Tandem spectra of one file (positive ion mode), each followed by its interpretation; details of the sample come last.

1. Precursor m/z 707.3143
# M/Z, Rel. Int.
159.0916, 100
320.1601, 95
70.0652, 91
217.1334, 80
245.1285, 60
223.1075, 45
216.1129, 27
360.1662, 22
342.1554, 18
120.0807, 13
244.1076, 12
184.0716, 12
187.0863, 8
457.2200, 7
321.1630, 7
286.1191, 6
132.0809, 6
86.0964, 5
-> Ion formula probably C34H43N8O9+. Estimated probability 0.77. Elutes at 224 s.
Annotated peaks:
70.0652 = C4H8N+
86.0964 = C5H12N+
120.0807 = C8H10N+
132.0809 = C9H10N+
159.0916 = C10H11N2+
184.0716 = C7H10N3O3+
187.0863 = C11H11N2O+
216.1129 = C12H14N3O+
217.1334 = C13H17N2O+
223.1075 = C11H15N2O3+
244.1076 = C13H14N3O2+
245.1285 = C14H17N2O2+
286.1191 = C15H16N3O3+
320.1601 = C16H22N3O4+
457.2200 = C22H29N6O5+

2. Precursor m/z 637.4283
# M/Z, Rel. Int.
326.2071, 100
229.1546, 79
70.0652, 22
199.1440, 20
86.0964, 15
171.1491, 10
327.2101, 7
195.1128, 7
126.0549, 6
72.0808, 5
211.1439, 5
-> Tentative formulas, best first: C32H57N6O7+ (score 0.71, explains 97%). If right, neutral C32H56N6O7, [M+H]+. Under C32H57N6O7+: fragments: 326.2071 C16H28N3O4+, 229.1546 C11H21N2O3+, 211.1439 C11H19N2O2+, 199.1440 C10H19N2O2+, 195.1128 C10H15N2O2+, 171.1491 C9H19N2O+, 126.0549 C6H8NO2+, 86.0964 C5H12N+, 72.0808 C4H10N+, 70.0652 C4H8N+. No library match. Elutes at 226 s.

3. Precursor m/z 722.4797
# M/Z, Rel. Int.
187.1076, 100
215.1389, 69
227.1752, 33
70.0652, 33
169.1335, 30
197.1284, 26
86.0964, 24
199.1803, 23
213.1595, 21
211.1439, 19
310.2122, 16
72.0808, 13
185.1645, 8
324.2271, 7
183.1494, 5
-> Ion formula probably C36H64N7O8+. Estimated probability 0.70. Elutes at 229 s.
Annotated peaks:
70.0652 = C4H8N+
72.0808 = C4H10N+
86.0964 = C5H12N+
169.1335 = C9H17N2O+
183.1494 = C10H19N2O+
185.1645 = C10H21N2O+
187.1076 = C8H15N2O3+
197.1284 = C10H17N2O2+
199.1803 = C11H23N2O+
211.1439 = C11H19N2O2+
213.1595 = C11H21N2O2+
215.1389 = C10H19N2O3+
227.1752 = C12H23N2O2+
310.2122 = C16H28N3O3+

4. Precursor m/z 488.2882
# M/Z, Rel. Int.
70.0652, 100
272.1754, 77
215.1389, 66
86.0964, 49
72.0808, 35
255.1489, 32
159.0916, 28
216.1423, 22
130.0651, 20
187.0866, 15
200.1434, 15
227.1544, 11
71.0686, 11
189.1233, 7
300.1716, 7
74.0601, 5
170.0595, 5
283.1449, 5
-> By mass alone: 159.0916 C10H11N2+, 130.0651 C9H8N+, 86.0964 C5H12N+, 74.0601 C3H8NO+, 72.0808 C4H10N+, 70.0652 C4H8N+. Often a marker: 159.0916 (tryptophan immonium), 130.0651 (indole methylene), 86.0964 (leucine or isoleucine immonium); isomers are possible. No confident formula. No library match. Elutes at 228 s.

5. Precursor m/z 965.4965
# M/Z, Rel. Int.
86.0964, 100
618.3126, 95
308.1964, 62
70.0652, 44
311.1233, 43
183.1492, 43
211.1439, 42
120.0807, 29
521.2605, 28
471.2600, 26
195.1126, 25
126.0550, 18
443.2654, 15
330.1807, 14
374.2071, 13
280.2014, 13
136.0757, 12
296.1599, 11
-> By mass alone: 136.0757 C8H10NO+, 126.0550 C6H8NO2+, 120.0807 C8H10N+, 86.0964 C5H12N+, 70.0652 C4H8N+. Often a marker: 120.0807 (phenylalanine immonium), 86.0964 (leucine or isoleucine immonium), 70.0652 (proline immonium); isomers are possible. No confident formula. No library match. Elutes at 230 s.

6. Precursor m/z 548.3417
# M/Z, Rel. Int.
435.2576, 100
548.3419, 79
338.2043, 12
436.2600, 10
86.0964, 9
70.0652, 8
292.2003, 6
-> Ion formula probably C26H47N5NaO6+. Estimated probability 0.81. Elutes at 231 s.
Annotated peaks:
70.0652 = C4H8N+
86.0964 = C5H12N+
292.2003 = C14H27N3NaO2+
435.2576 = C20H36N4NaO5+ (loss of C6H11NO)
548.3419 = precursor

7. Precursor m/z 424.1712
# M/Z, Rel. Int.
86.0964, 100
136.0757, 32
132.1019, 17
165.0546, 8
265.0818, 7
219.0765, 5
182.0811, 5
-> Tentative formulas, best first: C19H26N3O8+ (score 0.80, explains 96%). If right, neutral C19H25N3O8, [M+H]+. Under C19H26N3O8+: assigned ions: 265.0818 C12H13N2O5+, 219.0765 C11H11N2O3+, 182.0811 C9H12NO3+, 165.0546 C9H9O3+, 136.0757 C8H10NO+, 132.1019 C6H14NO2+, 86.0964 C5H12N+. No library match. Elutes at 227 s.

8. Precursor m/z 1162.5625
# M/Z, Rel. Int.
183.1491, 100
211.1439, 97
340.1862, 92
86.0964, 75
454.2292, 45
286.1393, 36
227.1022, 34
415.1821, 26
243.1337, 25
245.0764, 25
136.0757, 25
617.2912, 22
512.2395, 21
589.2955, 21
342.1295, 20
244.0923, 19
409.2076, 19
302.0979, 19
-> By mass alone: 136.0757 C8H10NO+, 86.0964 C5H12N+. Often a marker: 136.0757 (tyrosine immonium), 86.0964 (leucine or isoleucine immonium); isomers are possible. No confident formula. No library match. Elutes at 223 s.

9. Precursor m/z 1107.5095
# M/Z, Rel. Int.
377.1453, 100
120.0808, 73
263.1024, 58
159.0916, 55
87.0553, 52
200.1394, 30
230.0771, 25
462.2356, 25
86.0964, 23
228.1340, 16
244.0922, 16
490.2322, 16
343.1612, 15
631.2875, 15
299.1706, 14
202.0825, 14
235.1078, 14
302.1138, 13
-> By mass alone: 159.0916 C10H11N2+, 120.0808 C8H10N+, 87.0553 C3H7N2O+, 86.0964 C5H12N+. Often a marker: 159.0916 (tryptophan immonium), 120.0808 (phenylalanine immonium), 86.0964 (leucine or isoleucine immonium); isomers are possible. No confident formula. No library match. Elutes at 231 s.

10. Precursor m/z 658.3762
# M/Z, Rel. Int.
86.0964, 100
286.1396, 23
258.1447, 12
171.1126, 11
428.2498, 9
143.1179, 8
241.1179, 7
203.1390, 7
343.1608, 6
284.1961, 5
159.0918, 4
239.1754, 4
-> By mass alone: 171.1126 C8H15N2O2+, 143.1179 C7H15N2O+, 86.0964 C5H12N+. Often a marker: 86.0964 (leucine or isoleucine immonium); isomers are possible. No confident formula. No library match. Elutes at 229 s.

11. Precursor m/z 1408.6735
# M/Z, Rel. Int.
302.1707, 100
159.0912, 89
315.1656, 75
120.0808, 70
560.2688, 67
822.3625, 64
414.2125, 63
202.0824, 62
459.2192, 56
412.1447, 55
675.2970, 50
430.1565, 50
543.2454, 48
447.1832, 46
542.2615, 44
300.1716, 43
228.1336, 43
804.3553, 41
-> By mass alone: 159.0912 C10H11N2+, 120.0808 C8H10N+. Often a marker: 159.0912 (tryptophan immonium), 120.0808 (phenylalanine immonium); isomers are possible. No confident formula. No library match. Elutes at 231 s.

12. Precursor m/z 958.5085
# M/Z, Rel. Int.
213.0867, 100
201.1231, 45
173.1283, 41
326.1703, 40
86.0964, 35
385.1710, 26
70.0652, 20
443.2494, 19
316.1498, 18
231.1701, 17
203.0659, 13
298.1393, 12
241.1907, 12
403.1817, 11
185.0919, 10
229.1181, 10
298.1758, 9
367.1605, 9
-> Ion formula probably C42H72N9O16+. Estimated probability 0.78. Elutes at 225 s.
Annotated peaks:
70.0652 = C4H8N+
86.0964 = C5H12N+
173.1283 = C8H17N2O2+
185.0919 = C8H13N2O3+
201.1231 = C9H17N2O3+
203.0659 = C7H11N2O5+
213.0867 = C9H13N2O4+
229.1181 = C10H17N2O4+
231.1701 = C11H23N2O3+
241.1907 = C13H25N2O2+
298.1393 = C13H20N3O5+
298.1758 = C14H24N3O4+
316.1498 = C13H22N3O6+
326.1703 = C15H24N3O5+

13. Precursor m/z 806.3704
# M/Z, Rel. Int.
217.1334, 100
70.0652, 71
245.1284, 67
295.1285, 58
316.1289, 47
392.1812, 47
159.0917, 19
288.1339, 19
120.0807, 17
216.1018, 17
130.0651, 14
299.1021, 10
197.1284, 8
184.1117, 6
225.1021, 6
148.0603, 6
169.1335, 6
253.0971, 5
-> By mass alone: 169.1335 C9H17N2O+, 159.0917 C10H11N2+, 148.0603 C5H10NO4+, 130.0651 C9H8N+, 120.0807 C8H10N+, 70.0652 C4H8N+. Often a marker: 159.0917 (tryptophan immonium), 120.0807 (phenylalanine immonium), 70.0652 (proline immonium); isomers are possible. No confident formula. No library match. Elutes at 229 s.

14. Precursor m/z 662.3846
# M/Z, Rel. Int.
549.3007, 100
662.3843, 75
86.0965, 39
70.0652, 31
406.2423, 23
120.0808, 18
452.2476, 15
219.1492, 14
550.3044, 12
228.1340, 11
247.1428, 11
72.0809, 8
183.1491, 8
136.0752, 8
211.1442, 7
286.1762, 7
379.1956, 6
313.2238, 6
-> Likely formula C30H53N7O8 ([M+Na]+, ion C30H53N7NaO8+). This ion alone may not settle the call. Estimated probability 0.89. Elutes at 223 s.
Annotated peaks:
70.0652 = C4H8N+
72.0809 = C4H10N+
86.0965 = C5H12N+
120.0808 = C8H10N+
136.0752 = C8H10NO+
183.1491 = C10H19N2O+
211.1442 = C11H19N2O2+
219.1492 = C13H19N2O+
228.1340 = C10H18N3O3+
247.1428 = C12H17N5O+•
286.1762 = C13H24N3O4+
313.2238 = C15H29N4O3+
379.1956 = C16H28N4NaO5+
452.2476 = C19H35N5NaO6+
549.3007 = C24H42N6NaO7+ (loss of C6H11NO)
662.3843 = precursor

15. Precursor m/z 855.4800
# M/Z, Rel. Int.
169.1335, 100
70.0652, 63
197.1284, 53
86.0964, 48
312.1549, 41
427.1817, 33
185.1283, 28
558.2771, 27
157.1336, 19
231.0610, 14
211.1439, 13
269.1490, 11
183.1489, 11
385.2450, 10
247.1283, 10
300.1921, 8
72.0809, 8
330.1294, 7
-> By mass alone: 169.1335 C9H17N2O+, 157.1336 C8H17N2O+, 86.0964 C5H12N+, 72.0809 C4H10N+, 70.0652 C4H8N+. Often a marker: 86.0964 (leucine or isoleucine immonium), 70.0652 (proline immonium); isomers are possible. No confident formula. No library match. Elutes at 226 s.

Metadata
Organism listed for the study: Mammalia
Instrument: Q Exactive
Material: in vitro digested food
Extract: 50% methanol
Method: LC-MS/MS, Q Exactive, DDA
Dataset: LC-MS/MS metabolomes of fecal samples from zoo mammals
Keywords: Feces
